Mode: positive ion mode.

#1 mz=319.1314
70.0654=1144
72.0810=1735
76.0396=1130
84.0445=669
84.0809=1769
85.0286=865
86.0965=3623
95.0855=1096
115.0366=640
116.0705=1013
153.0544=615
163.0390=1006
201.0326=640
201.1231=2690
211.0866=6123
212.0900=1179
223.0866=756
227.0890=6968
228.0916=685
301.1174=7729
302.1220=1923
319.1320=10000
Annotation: Fragments with one fitting formula: 86.0965 C5H12N+, 84.0809 C5H10N+, 72.0810 C4H10N+. Often a marker: 86.0965 (leucine or isoleucine immonium), 84.0809 (lysine or pipecolate immonium); isomers are possible. No confident formula. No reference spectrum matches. RT 0.7 min.

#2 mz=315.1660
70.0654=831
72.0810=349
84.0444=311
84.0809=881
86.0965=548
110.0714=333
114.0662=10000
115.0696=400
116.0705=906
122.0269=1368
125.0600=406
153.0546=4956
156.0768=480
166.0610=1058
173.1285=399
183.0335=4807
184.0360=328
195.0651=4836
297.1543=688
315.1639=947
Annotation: Fragments with one fitting formula: 116.0705 C5H10NO2+, 84.0809 C5H10N+, 70.0654 C4H8N+. No confident formula. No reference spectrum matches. RT 0.7 min.

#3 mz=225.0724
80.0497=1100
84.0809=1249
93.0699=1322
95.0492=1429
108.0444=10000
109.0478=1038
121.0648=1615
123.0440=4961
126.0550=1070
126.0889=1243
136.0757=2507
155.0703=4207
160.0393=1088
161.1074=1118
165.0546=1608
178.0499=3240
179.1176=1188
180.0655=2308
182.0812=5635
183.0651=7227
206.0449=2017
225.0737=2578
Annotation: Fragments with one fitting formula: 93.0699 C7H9+. No confident formula. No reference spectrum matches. RT 0.7 min.

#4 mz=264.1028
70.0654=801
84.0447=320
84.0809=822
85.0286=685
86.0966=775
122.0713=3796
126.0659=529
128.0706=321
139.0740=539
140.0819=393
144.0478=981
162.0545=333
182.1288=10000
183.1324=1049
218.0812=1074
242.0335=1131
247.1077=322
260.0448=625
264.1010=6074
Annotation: Fragments with one fitting formula: 86.0966 C5H12N+, 84.0809 C5H10N+, 70.0654 C4H8N+. No confident formula. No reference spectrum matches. RT 0.7 min.

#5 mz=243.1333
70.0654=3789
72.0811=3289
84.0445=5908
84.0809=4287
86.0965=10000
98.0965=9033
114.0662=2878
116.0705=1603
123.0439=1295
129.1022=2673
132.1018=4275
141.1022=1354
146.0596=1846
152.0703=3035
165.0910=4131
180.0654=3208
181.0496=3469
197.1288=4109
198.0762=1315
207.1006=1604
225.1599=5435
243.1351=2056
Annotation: Precursor loses C2H7N to 198.0762, CH2O2 to 197.1288, C3H9NO2 to 152.0703. The ion is C11H19N2O4+. A better scan would help confirm this. Estimated probability 0.97. RT 0.8 min.

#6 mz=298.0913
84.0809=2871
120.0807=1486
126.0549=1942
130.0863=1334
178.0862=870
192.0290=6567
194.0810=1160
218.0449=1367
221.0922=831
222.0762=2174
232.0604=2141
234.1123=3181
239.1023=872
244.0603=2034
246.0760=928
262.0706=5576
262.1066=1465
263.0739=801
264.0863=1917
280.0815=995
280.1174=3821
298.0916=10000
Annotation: Precursor loses H2O to 280.0815, 2 H2O to 262.0706, 3 H2O to 244.0603. Likely formula C13H15NO7 ([M+H]+, ion C13H16NO7+). A better scan would help confirm this. Estimated probability 0.78. RT 0.8 min.

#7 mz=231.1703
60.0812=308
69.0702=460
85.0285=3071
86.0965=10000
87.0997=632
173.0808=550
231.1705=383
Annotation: Likely formula C11H22N2O3 ([M+H]+, ion C11H23N2O3+). Likely class: Carboxylic acids and derivatives. Estimated probability 0.95. RT 0.8 min.
Candidates for C11H22N2O3 [M+H]+, with the chance of each: H-Ile-Val-OH, CCC(C)C(N)C(=O)NC(C(=O)O)C(C)C 11%; Leucylvaline, CC(C)CC(N)C(=O)NC(C(=O)O)C(C)C 5%; none of these 84%

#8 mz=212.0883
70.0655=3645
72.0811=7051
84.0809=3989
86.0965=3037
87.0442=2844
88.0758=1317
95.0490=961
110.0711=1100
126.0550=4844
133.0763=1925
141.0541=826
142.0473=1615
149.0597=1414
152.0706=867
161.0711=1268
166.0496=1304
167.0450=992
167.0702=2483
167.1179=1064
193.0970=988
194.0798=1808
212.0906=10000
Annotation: Likely formula C8H15NO4 ([M+Na]+, ion C8H15NNaO4+). This ion alone may not settle the call. Estimated probability 0.75. RT 0.8 min.

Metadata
Source: Mus musculus
Acquired on: Q Exactive
Study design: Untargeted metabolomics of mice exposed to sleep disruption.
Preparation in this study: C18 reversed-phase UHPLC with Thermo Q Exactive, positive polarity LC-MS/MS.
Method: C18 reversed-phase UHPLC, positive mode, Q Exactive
Strain: C57BL/6N
Treatment: sleep disruption (group not specified)
Dataset: ONR MouseStudy
MassIVE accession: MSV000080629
